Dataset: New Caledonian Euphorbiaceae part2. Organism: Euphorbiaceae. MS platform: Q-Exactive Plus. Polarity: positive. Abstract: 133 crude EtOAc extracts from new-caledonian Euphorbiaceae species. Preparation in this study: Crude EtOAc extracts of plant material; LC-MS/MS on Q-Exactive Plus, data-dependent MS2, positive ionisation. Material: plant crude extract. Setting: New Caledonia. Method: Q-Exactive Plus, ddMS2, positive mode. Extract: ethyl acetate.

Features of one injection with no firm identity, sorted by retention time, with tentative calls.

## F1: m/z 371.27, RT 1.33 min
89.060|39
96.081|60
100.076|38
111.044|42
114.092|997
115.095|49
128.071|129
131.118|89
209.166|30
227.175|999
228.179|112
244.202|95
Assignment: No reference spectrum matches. Formula: undetermined. Low-mass fragments fit 131.118 C6H15N2O+, 128.071 C6H10NO2+, 114.092 C6H12NO+, 96.081 C6H10N+.

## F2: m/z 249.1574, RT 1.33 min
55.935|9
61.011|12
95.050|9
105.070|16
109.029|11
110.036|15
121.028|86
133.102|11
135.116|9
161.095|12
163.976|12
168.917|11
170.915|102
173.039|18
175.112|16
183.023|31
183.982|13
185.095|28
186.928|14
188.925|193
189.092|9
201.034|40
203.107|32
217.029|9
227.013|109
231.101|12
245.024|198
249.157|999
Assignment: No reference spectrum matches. Formula: undetermined.

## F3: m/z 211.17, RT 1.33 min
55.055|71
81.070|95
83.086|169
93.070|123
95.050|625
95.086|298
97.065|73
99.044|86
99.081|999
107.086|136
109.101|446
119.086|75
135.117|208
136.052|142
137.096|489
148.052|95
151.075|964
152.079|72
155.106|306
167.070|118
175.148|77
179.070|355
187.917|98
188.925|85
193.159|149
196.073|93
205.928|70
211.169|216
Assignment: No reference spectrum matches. Formula: undetermined. Low-mass fragments fit 155.106 C9H15O2+, 137.096 C9H13O+, 109.101 C8H13+, 107.086 C8H11+, 99.081 C6H11O+, 99.044 C5H7O2+, 97.065 C6H9O+, 95.086 C7H11+, 95.050 C6H7O+, 93.070 C7H9+, 83.086 C6H11+, 81.070 C6H9+, 55.055 C4H7+.
